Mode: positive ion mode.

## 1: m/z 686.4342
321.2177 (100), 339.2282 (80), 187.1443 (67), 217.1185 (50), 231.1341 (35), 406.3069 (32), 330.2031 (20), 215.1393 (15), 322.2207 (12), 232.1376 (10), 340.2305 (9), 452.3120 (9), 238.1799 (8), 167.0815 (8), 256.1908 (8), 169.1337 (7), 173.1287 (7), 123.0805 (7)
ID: By mass alone: 173.1287 C8H17N2O2+, 169.1337 C9H17N2O+, 167.0815 C8H11N2O2+, 123.0805 C8H11O+. No confident formula. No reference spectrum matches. Retention time: 388 s.

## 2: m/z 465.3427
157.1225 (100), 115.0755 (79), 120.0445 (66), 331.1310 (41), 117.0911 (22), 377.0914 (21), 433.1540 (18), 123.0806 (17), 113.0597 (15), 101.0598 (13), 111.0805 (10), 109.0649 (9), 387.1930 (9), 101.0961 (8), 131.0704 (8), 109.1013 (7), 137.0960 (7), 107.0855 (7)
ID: C24H49O8+; most likely C24H48O8 as [M+H]+. No structure assigned. Retention time: 391 s.
Assigned peaks: 101.0598 C5H9O2+ | 101.0961 C6H13O+ | 107.0855 C8H11+ | 109.0649 C7H9O+ | 109.1013 C8H13+ | 111.0805 C7H11O+ | 113.0597 C6H9O2+ | 115.0755 C6H11O2+ | 117.0911 C6H13O2+ | 123.0806 C8H11O+ | 131.0704 C6H11O3+ | 137.0960 C9H13O+ | 157.1225 C9H17O2+

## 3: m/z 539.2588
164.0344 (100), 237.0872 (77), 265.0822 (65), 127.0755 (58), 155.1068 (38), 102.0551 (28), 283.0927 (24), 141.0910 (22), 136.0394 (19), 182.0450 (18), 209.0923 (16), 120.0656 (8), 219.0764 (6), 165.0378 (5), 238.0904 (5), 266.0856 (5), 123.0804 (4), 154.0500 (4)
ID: By mass alone: 155.1068 C9H15O2+, 141.0910 C8H13O2+, 127.0755 C7H11O2+, 120.0656 C4H10NO3+, 102.0551 C4H8NO2+. Formula candidates: C26H39N2O10+, score 0.10. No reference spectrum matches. Retention time: 399 s.

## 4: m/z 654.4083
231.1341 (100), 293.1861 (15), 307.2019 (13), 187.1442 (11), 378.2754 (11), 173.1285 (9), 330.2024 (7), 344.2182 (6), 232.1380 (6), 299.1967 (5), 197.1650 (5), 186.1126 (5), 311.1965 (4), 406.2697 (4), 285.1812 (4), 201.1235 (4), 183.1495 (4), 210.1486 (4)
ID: C32H56N5O9+; most likely C32H55N5O9 as [M+H]+. No structure assigned. Retention time: 406 s.
Assigned peaks: 173.1285 C8H17N2O2+ | 186.1126 C9H16NO3+ | 187.1442 C9H19N2O2+ | 197.1650 C11H21N2O+ | 231.1341 C10H19N2O4+ | 285.1812 C14H25N2O4+ | 293.1861 C16H25N2O3+ | 299.1967 C15H27N2O4+ | 307.2019 C17H27N2O3+ | 311.1965 C16H27N2O4+ | 330.2024 C15H28N3O5+ | 344.2182 C16H30N3O5+ | 378.2754 C21H36N3O3+ | 406.2697 C22H36N3O4+

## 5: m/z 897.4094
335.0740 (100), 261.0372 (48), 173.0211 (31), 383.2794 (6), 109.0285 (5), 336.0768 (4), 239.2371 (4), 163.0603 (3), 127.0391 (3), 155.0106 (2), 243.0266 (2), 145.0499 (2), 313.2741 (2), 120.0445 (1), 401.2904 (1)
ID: Best ion formula, uncertain: C37H70O22P+. Retention time: 410 s.
Chance of each structure for C37H69O22P [M+H]+: LPIM2(16:0/0:0), CCCCCCCCCCCCCCCC(=O)OCC(O)COP(=O)(O)OC1C(OC2OC(CO)C(O)C(O)C2O)C(O)C(O)C(O)C1OC1OC(CO)C(O)C(O)C1O (37%) | none of these (63%)
Assigned peaks: 109.0285 C6H5O2+ | 173.0211 C3H10O6P+ | 261.0372 C6H14O9P+ | 335.0740 C9H20O11P+ | 383.2794 C22H39O5+

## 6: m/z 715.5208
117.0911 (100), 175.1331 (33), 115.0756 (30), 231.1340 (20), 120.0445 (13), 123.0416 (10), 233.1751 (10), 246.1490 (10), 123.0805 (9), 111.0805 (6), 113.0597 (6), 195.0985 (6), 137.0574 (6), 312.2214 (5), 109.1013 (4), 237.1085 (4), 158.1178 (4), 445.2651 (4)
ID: [M+H]+ of C36H74O13; best candidate, uncertain: PPG (12), CC(O)COC(C)COC(C)COC(C)COC(C)COC(C)COC(C)COC(C)COC(C)COC(C)COC(C)COC(C)CO. Likely class: Organooxygen compounds. Retention time: 410 s.
Chance of each structure for C36H74O13 [M+H]+: PPG (12), CC(O)COC(C)COC(C)COC(C)COC(C)COC(C)COC(C)COC(C)COC(C)COC(C)COC(C)COC(C)CO (52%) | COCCCOCCCOCC(CCOCCCOCCCO)(CCOCCCOCCCOCCCO)COCCCOCCCOC (5%) | OCCCOCCCOCCCOCCCOCCCOCCCOCCCOCCCOCCCOCCCOCCCOCCCO (3%) | none of these (40%)
Assigned peaks: 109.1013 C8H13+ | 111.0805 C7H11O+ | 113.0597 C6H9O2+ | 115.0756 C6H11O2+ | 117.0911 C6H13O2+ | 123.0805 C8H11O+ | 175.1331 C9H19O3+ | 233.1751 C12H25O4+

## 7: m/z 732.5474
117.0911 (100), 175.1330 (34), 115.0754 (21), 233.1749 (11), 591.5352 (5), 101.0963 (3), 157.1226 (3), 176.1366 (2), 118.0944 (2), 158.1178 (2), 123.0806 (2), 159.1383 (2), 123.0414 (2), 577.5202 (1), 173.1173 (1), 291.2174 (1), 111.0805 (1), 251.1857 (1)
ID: [M+NH4]+ of C36H74O13, probably PPG (12), CC(O)COC(C)COC(C)COC(C)COC(C)COC(C)COC(C)COC(C)COC(C)COC(C)COC(C)COC(C)CO. Likely class: Organooxygen compounds. Retention time: 412 s.
Chance of each structure for C36H74O13 [M+NH4]+: PPG (12), CC(O)COC(C)COC(C)COC(C)COC(C)COC(C)COC(C)COC(C)COC(C)COC(C)COC(C)COC(C)CO (88%) | none of these (12%)
Assigned peaks: 115.0754 C6H11O2+ | 117.0911 C6H13O2+ | 175.1330 C9H19O3+ | 233.1749 C12H25O4+

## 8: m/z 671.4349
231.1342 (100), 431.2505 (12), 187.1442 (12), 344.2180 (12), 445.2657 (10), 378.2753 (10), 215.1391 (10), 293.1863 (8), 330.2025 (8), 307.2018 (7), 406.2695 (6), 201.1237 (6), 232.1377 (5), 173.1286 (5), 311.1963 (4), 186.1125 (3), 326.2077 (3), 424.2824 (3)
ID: Best ion formula, uncertain: C32H59N6O9+. Another ion of the same compound would help confirm this. Retention time: 413 s.
Assigned peaks: 173.1286 C8H17N2O2+ | 187.1442 C9H19N2O2+ | 215.1391 C10H19N2O3+ | 231.1342 C10H19N2O4+ | 293.1863 C16H25N2O3+ | 307.2018 C17H27N2O3+ | 330.2025 C15H28N3O5+ | 344.2180 C16H30N3O5+ | 378.2753 C21H36N3O3+ | 406.2695 C22H36N3O4+ | 431.2505 C19H35N4O7+ | 445.2657 C20H37N4O7+

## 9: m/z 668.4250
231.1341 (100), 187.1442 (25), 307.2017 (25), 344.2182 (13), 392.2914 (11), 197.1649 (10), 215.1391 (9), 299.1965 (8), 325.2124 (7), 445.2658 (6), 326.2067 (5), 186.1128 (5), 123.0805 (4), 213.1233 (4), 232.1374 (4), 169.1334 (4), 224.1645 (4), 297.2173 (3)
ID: C33H58N5O9+; most likely C33H57N5O9 as [M+H]+. No structure assigned. Retention time: 420 s.
Assigned peaks: 186.1128 C9H16NO3+ | 187.1442 C9H19N2O2+ | 197.1649 C11H21N2O+ | 215.1391 C10H19N2O3+ | 231.1341 C10H19N2O4+ | 299.1965 C15H27N2O4+ | 307.2017 C17H27N2O3+ | 325.2124 C17H29N2O4+ | 326.2067 C16H28N3O4+ | 344.2182 C16H30N3O5+ | 392.2914 C22H38N3O3+ | 445.2658 C20H37N4O7+

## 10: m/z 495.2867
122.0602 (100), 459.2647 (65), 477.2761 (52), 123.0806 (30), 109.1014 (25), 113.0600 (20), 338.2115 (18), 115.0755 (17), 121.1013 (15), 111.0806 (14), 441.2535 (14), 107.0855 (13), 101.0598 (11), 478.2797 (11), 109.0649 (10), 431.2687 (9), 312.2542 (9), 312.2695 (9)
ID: Precursor loses H2O to 477.2761, 2 H2O to 459.2647. By mass alone: 123.0806 C8H11O+, 122.0602 C7H8NO+, 121.1013 C9H13+, 115.0755 C6H11O2+, 113.0600 C6H9O2+, 111.0806 C7H11O+, 109.1014 C8H13+, 109.0649 C7H9O+, 107.0855 C8H11+, 101.0598 C5H9O2+. Formula candidates: C29H39N2O5+, score 0.39. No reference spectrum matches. Retention time: 422 s.

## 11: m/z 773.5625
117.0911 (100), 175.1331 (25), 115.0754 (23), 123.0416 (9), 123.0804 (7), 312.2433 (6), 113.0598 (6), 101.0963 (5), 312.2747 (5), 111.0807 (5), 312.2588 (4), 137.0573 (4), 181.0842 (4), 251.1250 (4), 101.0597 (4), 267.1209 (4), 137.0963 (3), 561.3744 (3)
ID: Best ion formula, uncertain: C39H81O14+. Another ion of the same compound would help confirm this. Retention time: 427 s.
Assigned peaks: 101.0963 C6H13O+ | 111.0807 C7H11O+ | 113.0598 C6H9O2+ | 115.0754 C6H11O2+ | 117.0911 C6H13O2+ | 123.0804 C8H11O+ | 175.1331 C9H19O3+

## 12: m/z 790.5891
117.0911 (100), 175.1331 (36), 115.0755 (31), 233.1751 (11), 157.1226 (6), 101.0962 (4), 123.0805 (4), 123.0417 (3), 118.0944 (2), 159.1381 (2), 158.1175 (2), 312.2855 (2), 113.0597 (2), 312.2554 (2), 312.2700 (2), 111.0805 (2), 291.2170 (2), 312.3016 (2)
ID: [M+NH4]+ of C39H80O14, probably CC(O)COC(C)COC(C)COC(C)COC(C)COC(C)COC(C)COC(C)COC(C)COC(C)COC(C)COC(C)COC(C)CO. Likely class: Organooxygen compounds. Retention time: 430 s.
Chance of each structure for C39H80O14 [M+NH4]+: CC(O)COC(C)COC(C)COC(C)COC(C)COC(C)COC(C)COC(C)COC(C)COC(C)COC(C)COC(C)COC(C)CO (74%) | none of these (26%)
Assigned peaks: 115.0755 C6H11O2+ | 117.0911 C6H13O2+ | 157.1226 C9H17O2+ | 175.1331 C9H19O3+ | 233.1751 C12H25O4+

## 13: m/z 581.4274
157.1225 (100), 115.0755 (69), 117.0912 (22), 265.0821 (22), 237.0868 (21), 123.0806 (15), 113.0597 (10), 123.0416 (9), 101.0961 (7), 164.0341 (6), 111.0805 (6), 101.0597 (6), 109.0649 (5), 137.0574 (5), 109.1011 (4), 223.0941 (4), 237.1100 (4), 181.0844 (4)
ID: Best ion formula, uncertain: C30H61O10+. Retention time: 435 s.
Chance of each structure for C30H60O10 [M+H]+: C=CCOCC(C)OCC(C)OCC(C)OCC(C)OCC(C)OCC(C)OCC(C)OCC(C)OCC(C)O (in silico) (11%) | C=CCOC(C)COC(C)COC(C)COC(C)COC(C)COC(C)COC(C)COC(C)COC(C)CO (in silico) (3%) | none of these (86%)
Assigned peaks: 101.0597 C5H9O2+ | 101.0961 C6H13O+ | 109.0649 C7H9O+ | 109.1011 C8H13+ | 111.0805 C7H11O+ | 113.0597 C6H9O2+ | 115.0755 C6H11O2+ | 117.0912 C6H13O2+ | 123.0806 C8H11O+ | 157.1225 C9H17O2+

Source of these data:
Organism or sample type: Streptomyces sp.
Acquired on: Q Exactive
Material: culture extract
Time: 14 days
Method: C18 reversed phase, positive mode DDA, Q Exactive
Medium: ISP-2 agar
Extract: methanol
Study: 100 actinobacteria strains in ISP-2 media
